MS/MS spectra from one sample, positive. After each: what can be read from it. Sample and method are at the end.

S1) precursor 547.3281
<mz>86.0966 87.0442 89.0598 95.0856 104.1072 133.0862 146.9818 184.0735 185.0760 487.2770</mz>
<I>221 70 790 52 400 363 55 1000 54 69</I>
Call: Small ions: 133.0862 C6H13O3+, 104.1072 C5H14NO+, 95.0856 C7H11+, 89.0598 C4H9O2+, 87.0442 C4H7O2+, 86.0966 C5H12N+. Commonly read as 133.0862 (polyethylene glycol unit), 104.1072 (choline), 89.0598 (polyethylene glycol unit), though other structures fit. Retention 431 s.

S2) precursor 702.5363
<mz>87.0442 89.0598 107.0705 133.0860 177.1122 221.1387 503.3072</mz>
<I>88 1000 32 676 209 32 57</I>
<assignment>"C4H7O2+" "C4H9O2+" "" "C6H13O3+" "C8H17O4+" "" "C22H47O12+"</assignment>
Call: Tentative composition C35H76NO12+. Retention 431 s.
Ranked candidates for C35H72O12 [M+NH4]+: CCCCCCCCCCCCCOCCOCCOCCOCCOCCOCCOCCOCCOCCOCCOCCO 41%; something else 59%

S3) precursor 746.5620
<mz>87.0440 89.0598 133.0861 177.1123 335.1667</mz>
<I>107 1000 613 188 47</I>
<assignment>"C4H7O2+" "C4H9O2+" "C6H13O3+" "C8H17O4+" ""</assignment>
Call: Tentative composition C37H80NO13+. Class: Organooxygen compounds. Retention 432 s.
Ranked candidates for C37H76O13 [M+NH4]+: CCCCCCCCCCCCCOCCOCCOCCOCCOCCOCCOCCOCCOCCOCCOCCOCCO 16%; CCCCCCCCCCCC(C)OCCOCCOCCOCCOCCOCCOCCOCCOCCOCCOCCOCCO (in silico) 6%; something else 78%

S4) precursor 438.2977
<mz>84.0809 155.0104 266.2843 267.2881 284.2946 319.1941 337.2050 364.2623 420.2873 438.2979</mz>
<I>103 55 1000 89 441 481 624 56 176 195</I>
<assignment>"C5H10N+" "C3H8O5P+" "C18H36N+" "" "C18H38NO+" "" "" "C18H39NO4P+ loss of C3H6O2" "C21H43NO5P+ loss of H2O" "precursor"</assignment>
Call: Probably LPE O-16:1, C21H44NO6P, as [M+H]+. Retention 433 s.

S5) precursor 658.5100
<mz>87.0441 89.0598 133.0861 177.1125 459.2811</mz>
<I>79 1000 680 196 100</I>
<assignment>"C4H7O2+" "C4H9O2+" "C6H13O3+" "C8H17O4+" "C20H43O11+"</assignment>
Call: C33H72NO11+; most likely C33H68O11 as [M+NH4]+. No structure assigned. Class: Organooxygen compounds. Retention 434 s.
Ranked candidates for C33H68O11 [M+NH4]+: C13-Alcohol-10-ethoxylate, CCCCCCCCCCCCCOCCOCCOCCOCCOCCOCCOCCOCCOCCOCCO 23%; CCCCCCCCCCCC(C)OCCOCCOCCOCCOCCOCCOCCOCCOCCOCCO 20%; CC(C)CCCCCCCCCCOCCOCCOCCOCCOCCOCCOCCOCCOCCOCCO 5%; something else 52%

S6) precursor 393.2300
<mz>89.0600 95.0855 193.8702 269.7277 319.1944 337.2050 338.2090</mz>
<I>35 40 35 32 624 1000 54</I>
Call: Candidate ion formulas, none certain: C19H37O6S+, score 0.16; C22H34ClN2O2+, score 0.14. Retention 438 s.

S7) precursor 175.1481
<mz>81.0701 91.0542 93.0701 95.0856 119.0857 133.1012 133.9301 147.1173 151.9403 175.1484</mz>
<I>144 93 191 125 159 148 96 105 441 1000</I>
<assignment>"C6H9+ loss of C7H10" "C7H7+ loss of C6H12" "C7H9+ loss of C6H10" "C7H11+ loss of C6H8" "C9H11+ loss of C4H8" "C10H13+ loss of C3H6" "" "C11H15+ loss of C2H4" "" "precursor"</assignment>
Call: Ion formula C13H19+; adduct and structure open. Retention 439 s.

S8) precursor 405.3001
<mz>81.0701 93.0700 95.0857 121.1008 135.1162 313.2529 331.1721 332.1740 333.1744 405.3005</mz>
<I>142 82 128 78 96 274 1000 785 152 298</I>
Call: Ion formula C25H41O4+; adduct and structure open. This scan alone may not settle the call. Much of the strong signal is not assigned to this ion. Retention 441 s.

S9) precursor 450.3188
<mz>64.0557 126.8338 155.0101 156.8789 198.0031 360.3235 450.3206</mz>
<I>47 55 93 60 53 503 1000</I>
<assignment>"" "" "" "" "" "C22H43NNaO+ loss of C2H2O4" "precursor"</assignment>
Call: Tentative composition C24H45NNaO5+. Retention 442 s.

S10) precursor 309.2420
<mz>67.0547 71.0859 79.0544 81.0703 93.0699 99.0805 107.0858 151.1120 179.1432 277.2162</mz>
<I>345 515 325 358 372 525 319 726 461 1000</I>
<assignment>"C5H7+" "C5H11+" "C6H7+" "C6H9+" "C7H9+" "C6H11O+" "C8H11+" "C10H15O+" "C12H19O+" "C18H29O2+ loss of CH4O"</assignment>
Call: Probably FA 18:3;O methyl ester, C19H32O3, as [M+H]+. Retention 444 s.

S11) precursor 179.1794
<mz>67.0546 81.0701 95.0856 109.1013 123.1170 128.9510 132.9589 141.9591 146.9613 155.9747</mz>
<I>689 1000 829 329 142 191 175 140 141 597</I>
<assignment>"C5H7+" "C6H9+ loss of C7H14" "C7H11+ loss of C6H12" "C8H13+ loss of C5H10" "C9H15+ loss of C4H8" "" "" "" "" ""</assignment>
Call: Tentative composition C13H23+. This spectrum alone may not be enough to confirm it. Retention 445 s.

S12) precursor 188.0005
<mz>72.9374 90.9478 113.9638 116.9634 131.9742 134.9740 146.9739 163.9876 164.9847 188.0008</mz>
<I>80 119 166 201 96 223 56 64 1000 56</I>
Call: Reads as inorganic or metal-containing ion. Retention 448 s.

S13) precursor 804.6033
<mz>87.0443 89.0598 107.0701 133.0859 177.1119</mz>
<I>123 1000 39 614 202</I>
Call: Small ions: 133.0859 C6H13O3+, 89.0598 C4H9O2+, 87.0443 C4H7O2+. Commonly read as 133.0859 (polyethylene glycol unit), 89.0598 (polyethylene glycol unit), though other structures fit. Retention 449 s.

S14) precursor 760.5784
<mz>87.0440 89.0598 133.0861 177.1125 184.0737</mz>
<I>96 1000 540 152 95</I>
<assignment>"C4H7O2+" "C4H9O2+" "C6H13O3+" "C8H17O4+" ""</assignment>
Call: Tentatively CCCCCCCCCCCCCCOCCOCCOCCOCCOCCOCCOCCOCCOCCOCCOCCOCCO or a related isomer (C38H78O13, [M+NH4]+). Class: Organooxygen compounds. Retention 451 s.
Ranked candidates for C38H78O13 [M+NH4]+: CCCCCCCCCCCCCCOCCOCCOCCOCCOCCOCCOCCOCCOCCOCCOCCOCCO 65%; something else 35%

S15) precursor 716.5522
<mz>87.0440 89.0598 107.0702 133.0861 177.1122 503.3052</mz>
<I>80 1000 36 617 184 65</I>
<assignment>"C4H7O2+" "C4H9O2+" "" "C6H13O3+" "C8H17O4+" "C22H47O12+"</assignment>
Call: C36H78NO12+; most likely C36H74O12 as [M+NH4]+. No structure assigned. Class: Organooxygen compounds. Retention 452 s.
Ranked candidates for C36H74O12 [M+NH4]+: CCCCCCCCCCCCCCOCCOCCOCCOCCOCCOCCOCCOCCOCCOCCOCCO 46%; something else 54%

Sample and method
Sample origin: Mus musculus
MS platform: Q Exactive
Material: stomach
Extract: methanol-water (1:1)
Method: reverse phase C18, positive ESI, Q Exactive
Title: ABX 3D Mouse Plates 1-16
Tags: 3DMouse
Repository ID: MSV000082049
